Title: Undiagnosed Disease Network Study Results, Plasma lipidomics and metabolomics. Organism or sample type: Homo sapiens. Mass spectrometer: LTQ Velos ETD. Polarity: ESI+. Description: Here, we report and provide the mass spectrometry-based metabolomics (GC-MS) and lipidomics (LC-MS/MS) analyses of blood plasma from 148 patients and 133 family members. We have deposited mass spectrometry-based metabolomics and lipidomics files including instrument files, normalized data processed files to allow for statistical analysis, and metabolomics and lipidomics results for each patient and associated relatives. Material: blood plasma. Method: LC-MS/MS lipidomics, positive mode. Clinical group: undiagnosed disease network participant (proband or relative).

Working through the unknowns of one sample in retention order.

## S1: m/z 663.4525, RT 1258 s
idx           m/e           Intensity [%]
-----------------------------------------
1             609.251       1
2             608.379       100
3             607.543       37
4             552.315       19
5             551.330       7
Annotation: The ion is C42H64O4P+. A better scan would help confirm this. Much of the strong signal is not assigned to this ion.

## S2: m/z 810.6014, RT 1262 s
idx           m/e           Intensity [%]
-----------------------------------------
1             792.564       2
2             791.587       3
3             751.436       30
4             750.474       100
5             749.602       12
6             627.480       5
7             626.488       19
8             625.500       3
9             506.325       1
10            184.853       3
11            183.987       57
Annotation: Tentative composition C46H85NO8P+. Much of the strong signal is not assigned to this ion.

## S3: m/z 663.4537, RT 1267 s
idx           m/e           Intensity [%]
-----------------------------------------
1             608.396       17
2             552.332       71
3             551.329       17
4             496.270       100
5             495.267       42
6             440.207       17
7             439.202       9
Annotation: Likely Tris(2,4-di-tert-butylphenyl)phosphate, CC(C)(C)c1ccc(OP(=O)(Oc2ccc(C(C)(C)C)cc2C(C)(C)C)Oc2ccc(C(C)(C)C)cc2C(C)(C)C)c(C(C)(C)C)c1 (C42H63O4P, [M+H]+).

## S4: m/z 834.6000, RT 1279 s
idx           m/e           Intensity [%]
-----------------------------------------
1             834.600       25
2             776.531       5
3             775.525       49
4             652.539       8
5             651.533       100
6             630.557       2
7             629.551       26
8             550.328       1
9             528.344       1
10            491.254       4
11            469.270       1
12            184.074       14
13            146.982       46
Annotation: Tentative composition C46H86NNaO8P+. Likely class: Glycerophospholipids.
Fragment ions: m/z 146.982 C2H5NaO4P+; m/z 629.551 C41H73O4+; m/z 775.525 C43H77NaO8P+ loss of C3H9N; m/z 834.600 C46H86NNaO8P+ precursor

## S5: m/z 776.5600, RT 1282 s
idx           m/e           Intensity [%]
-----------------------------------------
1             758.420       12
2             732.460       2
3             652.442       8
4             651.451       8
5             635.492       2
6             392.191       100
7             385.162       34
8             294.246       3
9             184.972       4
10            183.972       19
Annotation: The ion is C45H79NO7P+. Likely class: Glycerophospholipids. A better scan would help confirm this.

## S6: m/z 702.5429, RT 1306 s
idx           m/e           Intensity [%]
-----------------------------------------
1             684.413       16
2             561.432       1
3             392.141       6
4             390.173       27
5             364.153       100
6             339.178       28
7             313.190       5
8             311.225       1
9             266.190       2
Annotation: Tentative composition C39H77NO7P+. Likely class: Glycerophospholipids. A better scan would help confirm this.
Fragment ions: m/z 364.153 C15H27NO7P+

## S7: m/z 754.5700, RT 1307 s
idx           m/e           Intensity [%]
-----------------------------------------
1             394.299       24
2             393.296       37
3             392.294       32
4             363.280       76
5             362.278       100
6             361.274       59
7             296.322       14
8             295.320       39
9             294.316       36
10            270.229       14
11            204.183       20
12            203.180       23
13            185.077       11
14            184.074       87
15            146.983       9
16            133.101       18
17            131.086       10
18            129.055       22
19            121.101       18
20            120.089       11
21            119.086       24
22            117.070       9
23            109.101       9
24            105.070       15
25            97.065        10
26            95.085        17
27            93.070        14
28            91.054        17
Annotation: Small ions: 133.101 C10H13+, 131.086 C10H11+, 129.055 C6H9O3+, 121.101 C9H13+, 119.086 C9H11+, 117.070 C9H9+, 109.101 C8H13+, 105.070 C8H9+, 97.065 C6H9O+, 95.085 C7H11+, 93.070 C7H9+, 91.054 C7H7+.

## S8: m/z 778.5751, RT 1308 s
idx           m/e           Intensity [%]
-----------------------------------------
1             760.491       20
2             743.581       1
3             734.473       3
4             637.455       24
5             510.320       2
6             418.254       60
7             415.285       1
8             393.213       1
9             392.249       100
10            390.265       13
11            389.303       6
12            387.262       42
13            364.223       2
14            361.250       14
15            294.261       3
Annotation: A weak lead: PE 40:4, C45H82NO8P, [M+H-H2O]+.

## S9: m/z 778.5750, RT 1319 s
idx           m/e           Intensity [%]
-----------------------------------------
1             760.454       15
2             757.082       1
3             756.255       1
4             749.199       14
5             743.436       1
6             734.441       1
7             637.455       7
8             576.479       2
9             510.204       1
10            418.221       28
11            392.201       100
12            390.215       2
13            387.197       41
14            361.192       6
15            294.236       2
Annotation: The ion is C45H81NO7P+. A better scan would help confirm this.

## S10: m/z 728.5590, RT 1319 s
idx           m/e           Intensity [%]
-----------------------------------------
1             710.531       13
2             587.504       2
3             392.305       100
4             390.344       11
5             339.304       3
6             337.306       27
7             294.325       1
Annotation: Tentative composition C41H79NO7P+. Likely class: Glycerophospholipids. A better scan would help confirm this.

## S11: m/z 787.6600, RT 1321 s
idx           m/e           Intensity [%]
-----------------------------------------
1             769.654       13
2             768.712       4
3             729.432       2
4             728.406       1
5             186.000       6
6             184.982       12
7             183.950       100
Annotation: Tentative composition C45H90N2O6P+. What was isolated is the M+2 isotope of that ion.

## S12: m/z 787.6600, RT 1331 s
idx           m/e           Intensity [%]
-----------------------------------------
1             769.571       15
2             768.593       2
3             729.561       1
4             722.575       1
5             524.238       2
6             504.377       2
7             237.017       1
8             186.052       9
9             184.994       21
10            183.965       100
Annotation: Tentative composition C45H90N2O6P+. What was isolated is the M+2 isotope of that ion.

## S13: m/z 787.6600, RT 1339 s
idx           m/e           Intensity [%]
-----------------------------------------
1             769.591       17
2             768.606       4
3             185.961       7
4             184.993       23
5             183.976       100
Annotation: Tentative composition C45H90N2O6P+. What was isolated is the M+2 isotope of that ion.

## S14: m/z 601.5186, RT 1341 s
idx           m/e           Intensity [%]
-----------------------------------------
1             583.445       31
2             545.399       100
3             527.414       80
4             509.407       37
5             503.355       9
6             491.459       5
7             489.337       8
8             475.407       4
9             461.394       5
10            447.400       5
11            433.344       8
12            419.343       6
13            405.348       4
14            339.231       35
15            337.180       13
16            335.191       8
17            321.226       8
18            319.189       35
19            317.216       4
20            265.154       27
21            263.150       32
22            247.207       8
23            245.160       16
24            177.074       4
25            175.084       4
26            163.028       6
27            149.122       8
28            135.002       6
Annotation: Tentative composition C39H69O4+. A better scan would help confirm this. Much of the strong signal is not assigned to this ion.

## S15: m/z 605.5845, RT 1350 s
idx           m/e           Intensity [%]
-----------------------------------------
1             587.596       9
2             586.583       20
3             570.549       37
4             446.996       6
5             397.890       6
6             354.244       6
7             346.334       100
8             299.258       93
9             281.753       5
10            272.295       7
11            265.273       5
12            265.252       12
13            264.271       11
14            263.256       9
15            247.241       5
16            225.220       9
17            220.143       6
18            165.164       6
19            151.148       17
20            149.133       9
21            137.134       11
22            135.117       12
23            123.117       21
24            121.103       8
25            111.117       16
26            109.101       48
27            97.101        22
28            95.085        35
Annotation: Losses from the precursor: H2O + NH3 to 570.549. Small ions: 165.164 C12H21+, 151.148 C11H19+, 149.133 C11H17+, 135.117 C10H15+, 123.117 C9H15+, 111.117 C8H15+, 109.101 C8H13+, 97.101 C7H13+, 95.085 C7H11+.

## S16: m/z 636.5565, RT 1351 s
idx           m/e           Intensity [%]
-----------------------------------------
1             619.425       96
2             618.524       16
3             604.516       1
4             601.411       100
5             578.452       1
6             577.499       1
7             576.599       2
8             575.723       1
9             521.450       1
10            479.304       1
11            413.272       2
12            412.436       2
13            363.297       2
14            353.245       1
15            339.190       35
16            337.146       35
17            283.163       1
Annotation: Tentative composition C39H74NO5+. A better scan would help confirm this. Much of the strong signal is not assigned to this ion.

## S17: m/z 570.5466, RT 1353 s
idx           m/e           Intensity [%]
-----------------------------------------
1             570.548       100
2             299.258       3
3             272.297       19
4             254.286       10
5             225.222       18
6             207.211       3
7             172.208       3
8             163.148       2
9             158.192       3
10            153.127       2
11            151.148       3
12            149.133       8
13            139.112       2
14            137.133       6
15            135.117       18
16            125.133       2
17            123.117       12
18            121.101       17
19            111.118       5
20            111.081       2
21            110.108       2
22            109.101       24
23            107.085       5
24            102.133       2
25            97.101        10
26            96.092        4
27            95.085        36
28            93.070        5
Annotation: Small ions: 163.148 C12H19+, 151.148 C11H19+, 149.133 C11H17+, 139.112 C9H15O+, 137.133 C10H17+, 135.117 C10H15+, 125.133 C9H17+, 123.117 C9H15+, 121.101 C9H13+, 111.118 C8H15+, 111.081 C7H11O+, 109.101 C8H13+, 107.085 C8H11+, 97.101 C7H13+, 95.085 C7H11+, 93.070 C7H9+.

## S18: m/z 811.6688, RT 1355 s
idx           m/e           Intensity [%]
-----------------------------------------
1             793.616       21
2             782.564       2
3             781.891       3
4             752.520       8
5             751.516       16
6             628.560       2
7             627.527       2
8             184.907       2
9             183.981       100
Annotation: Likely formula C47H91N2O6P ([M+H]+, ion C47H92N2O6P+). A better scan would help confirm this.

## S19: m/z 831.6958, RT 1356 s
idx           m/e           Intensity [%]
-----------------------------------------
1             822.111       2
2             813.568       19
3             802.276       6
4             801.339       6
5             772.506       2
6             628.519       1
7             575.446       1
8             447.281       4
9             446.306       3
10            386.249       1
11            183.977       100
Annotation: Likely formula C47H95N2O7P ([M+H]+, ion C47H96N2O7P+). A better scan would help confirm this.
